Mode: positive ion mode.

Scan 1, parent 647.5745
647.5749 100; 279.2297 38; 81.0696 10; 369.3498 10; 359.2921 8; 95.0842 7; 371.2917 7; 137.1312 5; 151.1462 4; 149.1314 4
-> Small ions: 149.1314 C11H17+, 81.0696 C6H9+.

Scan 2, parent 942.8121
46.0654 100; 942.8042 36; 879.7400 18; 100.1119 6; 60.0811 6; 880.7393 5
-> Small ions: 100.1119 C6H14N+, 60.0811 C3H10N+, 46.0654 C2H8N+.

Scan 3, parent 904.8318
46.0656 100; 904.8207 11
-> Best ion formula, uncertain: C57H110NO6+. Likely class: Glycerolipids.

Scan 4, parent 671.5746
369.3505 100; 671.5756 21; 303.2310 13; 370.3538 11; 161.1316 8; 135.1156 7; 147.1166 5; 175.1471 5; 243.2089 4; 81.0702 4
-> Small ions: 161.1316 C12H17+, 147.1166 C11H15+. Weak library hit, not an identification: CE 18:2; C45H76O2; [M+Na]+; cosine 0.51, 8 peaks.

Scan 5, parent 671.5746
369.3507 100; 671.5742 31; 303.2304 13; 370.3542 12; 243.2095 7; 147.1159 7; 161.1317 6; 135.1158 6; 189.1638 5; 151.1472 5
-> Assigned ions: 369.3507 C27H45+, 303.2304 C20H31O2+, 243.2095 C18H27+, 161.1317 C12H17+, 147.1159 C11H15+, 135.1158 C10H15+. A weak lead: CE 20:5, C47H74O2, [M+H]+.

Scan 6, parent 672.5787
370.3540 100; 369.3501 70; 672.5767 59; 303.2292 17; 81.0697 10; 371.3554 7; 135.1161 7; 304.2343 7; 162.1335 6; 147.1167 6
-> Small ions: 147.1167 C11H15+, 135.1161 C10H15+, 81.0697 C6H9+.

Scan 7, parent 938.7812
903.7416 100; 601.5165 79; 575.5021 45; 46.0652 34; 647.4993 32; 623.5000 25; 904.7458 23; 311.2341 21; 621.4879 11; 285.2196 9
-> Precursor loses H2O + NH3 to 903.7416. Main product ions: 903.7416 C59H99O6+, 601.5165 C39H69O4+. Best ion formula, uncertain: C59H104NO7+.

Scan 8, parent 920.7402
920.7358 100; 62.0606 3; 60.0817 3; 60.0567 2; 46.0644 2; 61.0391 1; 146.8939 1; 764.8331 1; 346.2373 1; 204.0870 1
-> Small ions: 62.0606 C2H8NO+, 46.0644 C2H8N+.

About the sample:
Organism: Homo sapiens
Mass spectrometer: 6545 Q-TOF LC/MS
Data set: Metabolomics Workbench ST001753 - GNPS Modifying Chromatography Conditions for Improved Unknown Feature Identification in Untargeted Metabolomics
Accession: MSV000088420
